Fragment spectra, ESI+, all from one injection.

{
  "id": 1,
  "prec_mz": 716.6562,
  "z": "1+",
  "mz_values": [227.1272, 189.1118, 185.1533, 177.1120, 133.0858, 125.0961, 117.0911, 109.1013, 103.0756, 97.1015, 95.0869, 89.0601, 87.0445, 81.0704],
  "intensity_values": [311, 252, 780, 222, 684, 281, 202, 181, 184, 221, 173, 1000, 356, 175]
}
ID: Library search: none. No confident formula. By mass alone: 117.0911 C6H13O2+, 109.1013 C8H13+, 103.0756 C5H11O2+, 97.1015 C7H13+, 89.0601 C4H9O2+, 87.0445 C4H7O2+, 81.0704 C6H9+. Possible markers: 89.0601 (polyethylene glycol unit). RT = 5.1 min

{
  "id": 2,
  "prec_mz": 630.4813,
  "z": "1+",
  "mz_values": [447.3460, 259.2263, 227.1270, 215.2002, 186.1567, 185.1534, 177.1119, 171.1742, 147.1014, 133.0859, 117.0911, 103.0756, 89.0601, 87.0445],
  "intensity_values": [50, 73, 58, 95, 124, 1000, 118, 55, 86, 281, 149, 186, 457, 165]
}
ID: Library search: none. No confident formula. By mass alone: 117.0911 C6H13O2+, 103.0756 C5H11O2+, 89.0601 C4H9O2+, 87.0445 C4H7O2+. Possible markers: 89.0601 (polyethylene glycol unit). RT = 5.2 min

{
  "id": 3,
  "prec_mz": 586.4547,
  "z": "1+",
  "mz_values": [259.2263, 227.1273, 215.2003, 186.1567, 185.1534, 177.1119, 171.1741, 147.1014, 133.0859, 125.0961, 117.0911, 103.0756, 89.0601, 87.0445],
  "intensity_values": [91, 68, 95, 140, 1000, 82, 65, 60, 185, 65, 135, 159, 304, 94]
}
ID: Best ion formula, uncertain: C29H64NO10+. The call may need more than this one scan. (p = 0.53). RT = 5.2 min.
Peak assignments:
- 87.0445 C4H7O2+
- 89.0601 C4H9O2+
- 103.0756 C5H11O2+
- 117.0911 C6H13O2+
- 125.0961 C8H13O+
- 147.1014 C7H15O3+
- 171.1741 C11H23O+
- 177.1119 C8H17O4+
- 185.1534 C11H21O2+
- 215.2003 C13H27O2+
- 227.1273 C12H19O4+
- 259.2263 C15H31O3+

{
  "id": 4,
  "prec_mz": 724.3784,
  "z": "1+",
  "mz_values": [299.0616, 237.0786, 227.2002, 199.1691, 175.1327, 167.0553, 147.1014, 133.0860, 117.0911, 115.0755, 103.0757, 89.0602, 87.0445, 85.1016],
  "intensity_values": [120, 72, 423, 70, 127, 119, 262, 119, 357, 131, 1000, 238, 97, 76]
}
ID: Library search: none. No confident formula. By mass alone: 117.0911 C6H13O2+, 115.0755 C6H11O2+, 103.0757 C5H11O2+, 89.0602 C4H9O2+, 87.0445 C4H7O2+, 85.1016 C6H13+. Possible markers: 89.0602 (polyethylene glycol unit). RT = 6.2 min

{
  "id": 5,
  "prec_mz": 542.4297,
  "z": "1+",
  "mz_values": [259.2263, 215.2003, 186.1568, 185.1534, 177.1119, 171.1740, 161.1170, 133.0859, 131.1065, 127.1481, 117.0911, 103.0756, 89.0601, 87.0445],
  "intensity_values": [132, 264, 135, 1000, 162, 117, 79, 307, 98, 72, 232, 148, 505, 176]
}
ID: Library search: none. No confident formula. By mass alone: 127.1481 C9H19+, 117.0911 C6H13O2+, 103.0756 C5H11O2+, 89.0601 C4H9O2+, 87.0445 C4H7O2+. Possible markers: 89.0601 (polyethylene glycol unit). RT = 5.2 min

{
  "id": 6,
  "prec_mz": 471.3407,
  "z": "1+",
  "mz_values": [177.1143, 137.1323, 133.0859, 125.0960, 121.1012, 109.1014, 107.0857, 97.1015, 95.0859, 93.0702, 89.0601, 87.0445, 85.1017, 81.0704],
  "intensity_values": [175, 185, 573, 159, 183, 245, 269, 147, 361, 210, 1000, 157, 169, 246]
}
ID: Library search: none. Formula candidates: C25H47N2O6+ (score 0.12, explains 92%). By mass alone: 137.1323 C10H17+, 121.1012 C9H13+, 109.1014 C8H13+, 107.0857 C8H11+, 97.1015 C7H13+, 95.0859 C7H11+, 93.0702 C7H9+, 89.0601 C4H9O2+, 87.0445 C4H7O2+, 85.1017 C6H13+, 81.0704 C6H9+. Possible markers: 89.0601 (polyethylene glycol unit). RT = 5.1 min

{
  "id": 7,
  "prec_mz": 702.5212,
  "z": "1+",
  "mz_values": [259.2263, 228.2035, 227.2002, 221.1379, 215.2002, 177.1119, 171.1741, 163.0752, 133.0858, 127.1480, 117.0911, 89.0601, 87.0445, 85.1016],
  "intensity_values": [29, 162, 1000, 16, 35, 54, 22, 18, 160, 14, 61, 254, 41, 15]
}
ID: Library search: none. No confident formula. By mass alone: 117.0911 C6H13O2+, 89.0601 C4H9O2+. Possible markers: 89.0601 (polyethylene glycol unit). RT = 5.4 min

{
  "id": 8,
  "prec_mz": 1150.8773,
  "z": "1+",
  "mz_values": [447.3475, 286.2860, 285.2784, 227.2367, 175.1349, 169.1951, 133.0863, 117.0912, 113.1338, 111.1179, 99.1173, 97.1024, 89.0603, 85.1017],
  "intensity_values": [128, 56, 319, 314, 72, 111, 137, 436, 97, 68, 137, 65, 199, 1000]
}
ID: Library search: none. No confident formula. By mass alone: 169.1951 C12H25+, 117.0912 C6H13O2+, 99.1173 C7H15+, 89.0603 C4H9O2+, 85.1017 C6H13+. Possible markers: 89.0603 (polyethylene glycol unit). RT = 6.9 min

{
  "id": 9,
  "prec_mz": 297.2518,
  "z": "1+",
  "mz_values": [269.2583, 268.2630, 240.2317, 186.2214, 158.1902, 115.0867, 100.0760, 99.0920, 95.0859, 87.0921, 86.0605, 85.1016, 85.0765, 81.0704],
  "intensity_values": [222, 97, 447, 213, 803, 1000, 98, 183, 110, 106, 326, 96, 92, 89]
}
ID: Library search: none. Formula candidates: C17H33N2O2+ (score 0.17, explains 87%). Losses from the precursor: CO to 269.2583. By mass alone: 158.1902 C10H24N+, 115.0867 C5H11N2O+, 95.0859 C7H11+, 87.0921 C4H11N2+, 86.0605 C4H8NO+, 85.1016 C6H13+, 85.0765 C4H9N2+, 81.0704 C6H9+. RT = 5.3 min

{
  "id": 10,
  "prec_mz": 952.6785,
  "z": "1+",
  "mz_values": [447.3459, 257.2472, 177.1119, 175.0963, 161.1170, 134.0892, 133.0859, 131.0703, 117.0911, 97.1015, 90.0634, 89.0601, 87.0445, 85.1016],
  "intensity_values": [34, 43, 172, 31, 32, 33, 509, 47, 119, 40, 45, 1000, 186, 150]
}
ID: [M+NH4]+ of C46H94O18; a weak lead is CCCCCCCCCCCCOCCOCCOCCOCCOCCOCCOCCOCCOCCOCCOCCOCCOCCOCCOCCOCCOCCO or something close to it. (p = 0.55). RT = 5.4 min.
Candidates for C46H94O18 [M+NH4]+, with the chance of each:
- 0.55 CCCCCCCCCCCCOCCOCCOCCOCCOCCOCCOCCOCCOCCOCCOCCOCCOCCOCCOCCOCCOCCO
- 0.45 not listed
Peak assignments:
- 85.1016 C6H13+
- 87.0445 C4H7O2+
- 89.0601 C4H9O2+
- 97.1015 C7H13+
- 117.0911 C6H13O2+
- 131.0703 C6H11O3+
- 177.1119 C8H17O4+
- 257.2472 C16H33O2+

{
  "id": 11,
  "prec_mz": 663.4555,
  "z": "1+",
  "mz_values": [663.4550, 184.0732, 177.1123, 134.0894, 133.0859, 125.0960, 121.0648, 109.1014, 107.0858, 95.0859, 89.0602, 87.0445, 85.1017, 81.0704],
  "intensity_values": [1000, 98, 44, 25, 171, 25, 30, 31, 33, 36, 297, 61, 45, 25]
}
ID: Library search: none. No confident formula. By mass alone: 109.1014 C8H13+, 107.0858 C8H11+, 95.0859 C7H11+, 89.0602 C4H9O2+, 87.0445 C4H7O2+, 85.1017 C6H13+, 81.0704 C6H9+. Possible markers: 89.0602 (polyethylene glycol unit). RT = 5.4 min

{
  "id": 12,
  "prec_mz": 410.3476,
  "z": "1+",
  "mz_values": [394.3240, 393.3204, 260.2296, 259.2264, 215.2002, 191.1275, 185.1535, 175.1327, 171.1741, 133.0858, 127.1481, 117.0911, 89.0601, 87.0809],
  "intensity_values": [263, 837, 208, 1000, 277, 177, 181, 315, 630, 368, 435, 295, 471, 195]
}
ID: C21H48NO6+; most likely C21H44O6 as [M+NH4]+. No structure assigned. Likely class: Organooxygen compounds. (p = 0.97). RT = 5.2 min.
Peak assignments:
- 87.0809 C5H11O+
- 117.0911 C6H13O2+
- 127.1481 C9H19+
- 171.1741 C11H23O+
- 175.1327 C9H19O3+
- 185.1535 C11H21O2+
- 191.1275 C9H19O4+
- 215.2002 C13H27O2+
- 393.3204 C21H45O6+ (NH3 lost)

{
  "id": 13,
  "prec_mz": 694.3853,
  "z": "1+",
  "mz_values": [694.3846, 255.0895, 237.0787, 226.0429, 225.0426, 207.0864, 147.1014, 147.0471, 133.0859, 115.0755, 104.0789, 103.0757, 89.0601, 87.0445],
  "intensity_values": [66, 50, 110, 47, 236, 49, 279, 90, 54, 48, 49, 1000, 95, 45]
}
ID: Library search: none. No confident formula. By mass alone: 103.0757 C5H11O2+, 89.0601 C4H9O2+. RT = 5.9 min

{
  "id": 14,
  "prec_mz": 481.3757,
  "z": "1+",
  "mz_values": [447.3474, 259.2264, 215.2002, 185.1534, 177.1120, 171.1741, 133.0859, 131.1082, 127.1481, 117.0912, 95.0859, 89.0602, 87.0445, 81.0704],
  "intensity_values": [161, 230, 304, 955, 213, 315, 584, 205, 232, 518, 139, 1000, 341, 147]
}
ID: C25H53O8+; most likely C25H52O8 as [M+H]+. No structure assigned. This scan alone may not settle the call. (p = 0.73). RT = 5.2 min.
Candidates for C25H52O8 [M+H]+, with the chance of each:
- 0.10 CCCCOCC(C)OCC(C)OCC(C)OCC(C)OCC(C)OCC(C)OCC(C)O
- 0.90 not listed
Peak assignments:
- 81.0704 C6H9+
- 87.0445 C4H7O2+
- 89.0602 C4H9O2+
- 95.0859 C7H11+
- 117.0912 C6H13O2+
- 127.1481 C9H19+
- 171.1741 C11H23O+
- 177.1120 C8H17O4+
- 185.1534 C11H21O2+
- 215.2002 C13H27O2+
- 259.2264 C15H31O3+

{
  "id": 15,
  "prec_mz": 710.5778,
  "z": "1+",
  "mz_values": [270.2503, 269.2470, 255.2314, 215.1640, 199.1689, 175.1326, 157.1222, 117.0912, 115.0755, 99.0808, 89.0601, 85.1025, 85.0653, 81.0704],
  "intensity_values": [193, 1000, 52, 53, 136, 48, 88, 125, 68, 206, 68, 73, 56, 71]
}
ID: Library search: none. Formula candidates: C38H80NO10+ (score 0.25, explains 85%). By mass alone: 117.0912 C6H13O2+, 115.0755 C6H11O2+, 99.0808 C6H11O+, 89.0601 C4H9O2+, 85.0653 C5H9O+, 81.0704 C6H9+. RT = 6.5 min

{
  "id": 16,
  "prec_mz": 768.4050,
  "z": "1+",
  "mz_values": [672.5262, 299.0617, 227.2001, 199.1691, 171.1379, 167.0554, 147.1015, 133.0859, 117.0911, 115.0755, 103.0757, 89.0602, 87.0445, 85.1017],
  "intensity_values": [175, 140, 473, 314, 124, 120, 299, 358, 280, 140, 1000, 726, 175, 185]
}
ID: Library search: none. No confident formula. By mass alone: 117.0911 C6H13O2+, 115.0755 C6H11O2+, 103.0757 C5H11O2+, 89.0602 C4H9O2+, 87.0445 C4H7O2+, 85.1017 C6H13+. Possible markers: 89.0602 (polyethylene glycol unit). RT = 6.2 min

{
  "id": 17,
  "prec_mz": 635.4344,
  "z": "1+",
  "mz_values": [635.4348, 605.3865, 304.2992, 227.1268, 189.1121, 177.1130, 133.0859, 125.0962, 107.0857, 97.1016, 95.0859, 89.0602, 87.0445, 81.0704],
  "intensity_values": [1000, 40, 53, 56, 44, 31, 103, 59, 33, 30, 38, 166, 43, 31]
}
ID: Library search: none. No confident formula. By mass alone: 107.0857 C8H11+, 97.1016 C7H13+, 95.0859 C7H11+, 89.0602 C4H9O2+, 87.0445 C4H7O2+, 81.0704 C6H9+. Possible markers: 89.0602 (polyethylene glycol unit). RT = 5.2 min

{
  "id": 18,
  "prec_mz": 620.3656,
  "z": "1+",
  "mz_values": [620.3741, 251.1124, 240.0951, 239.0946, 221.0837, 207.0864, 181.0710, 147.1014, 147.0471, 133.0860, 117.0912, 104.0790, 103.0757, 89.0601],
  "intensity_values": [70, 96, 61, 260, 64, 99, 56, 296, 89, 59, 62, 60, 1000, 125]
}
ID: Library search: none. Formula candidates: C29H55N3O9P+ (score 0.11, explains 91%); C30H54NO12+ (score 0.09, explains 87%). By mass alone: 117.0912 C6H13O2+, 103.0757 C5H11O2+, 89.0601 C4H9O2+. RT = 5.7 min

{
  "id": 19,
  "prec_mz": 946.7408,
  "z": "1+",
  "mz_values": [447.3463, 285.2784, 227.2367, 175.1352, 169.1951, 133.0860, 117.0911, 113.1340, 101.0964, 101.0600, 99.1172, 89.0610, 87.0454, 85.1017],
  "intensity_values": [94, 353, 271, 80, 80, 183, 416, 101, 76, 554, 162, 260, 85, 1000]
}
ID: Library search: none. No confident formula. By mass alone: 169.1951 C12H25+, 117.0911 C6H13O2+, 101.0964 C6H13O+, 101.0600 C5H9O2+, 99.1172 C7H15+, 85.1017 C6H13+. RT = 6.6 min

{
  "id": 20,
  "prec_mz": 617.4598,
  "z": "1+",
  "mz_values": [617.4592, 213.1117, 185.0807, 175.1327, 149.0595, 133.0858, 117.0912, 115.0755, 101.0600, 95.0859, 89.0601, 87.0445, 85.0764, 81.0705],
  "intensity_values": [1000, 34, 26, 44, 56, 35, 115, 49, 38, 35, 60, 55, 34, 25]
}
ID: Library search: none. No confident formula. By mass alone: 117.0912 C6H13O2+, 115.0755 C6H11O2+, 101.0600 C5H9O2+, 95.0859 C7H11+, 89.0601 C4H9O2+, 87.0445 C4H7O2+, 85.0764 C4H9N2+, 81.0705 C6H9+. Possible markers: 89.0601 (polyethylene glycol unit). RT = 5.9 min

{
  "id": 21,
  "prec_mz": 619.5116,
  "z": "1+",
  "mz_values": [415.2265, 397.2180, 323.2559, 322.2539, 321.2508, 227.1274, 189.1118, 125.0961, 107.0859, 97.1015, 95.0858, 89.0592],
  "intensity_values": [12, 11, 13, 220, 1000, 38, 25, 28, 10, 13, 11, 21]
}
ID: C34H68N4NaO4+; most likely C17H34N2O2 as [2M+Na]+. No structure assigned. This ion alone may not settle the call. (p = 0.88). RT = 5.1 min

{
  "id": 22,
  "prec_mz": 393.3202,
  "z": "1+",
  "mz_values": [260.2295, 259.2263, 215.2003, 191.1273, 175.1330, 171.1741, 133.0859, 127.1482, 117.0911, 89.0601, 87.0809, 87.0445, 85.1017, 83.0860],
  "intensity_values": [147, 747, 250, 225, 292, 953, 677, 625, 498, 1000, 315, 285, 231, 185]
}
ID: Best ion formula, uncertain: C21H45O6+. (p = 0.65). RT = 5.2 min.
Peak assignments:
- 83.0860 C6H11+
- 85.1017 C6H13+
- 87.0445 C4H7O2+
- 87.0809 C5H11O+
- 117.0911 C6H13O2+
- 127.1482 C9H19+
- 171.1741 C11H23O+
- 175.1330 C9H19O3+
- 191.1273 C9H19O4+
- 215.2003 C13H27O2+
- 259.2263 C15H31O3+

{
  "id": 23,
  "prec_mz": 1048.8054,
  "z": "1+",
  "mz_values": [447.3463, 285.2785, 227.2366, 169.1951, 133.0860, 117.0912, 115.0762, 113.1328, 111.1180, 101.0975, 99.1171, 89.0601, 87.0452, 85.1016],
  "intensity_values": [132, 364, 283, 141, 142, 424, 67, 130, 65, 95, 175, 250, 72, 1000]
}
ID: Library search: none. No confident formula. By mass alone: 169.1951 C12H25+, 117.0912 C6H13O2+, 115.0762 C6H11O2+, 113.1328 C8H17+, 99.1171 C7H15+, 89.0601 C4H9O2+, 85.1016 C6H13+. Possible markers: 89.0601 (polyethylene glycol unit). RT = 6.8 min

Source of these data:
Source given for the study: environmental samples
Instrument: Q Exactive
Run details: extract: 50% ethanol swab; material: surface swab; setting: roommates apartment
Title: MS Human Habitat Group 4
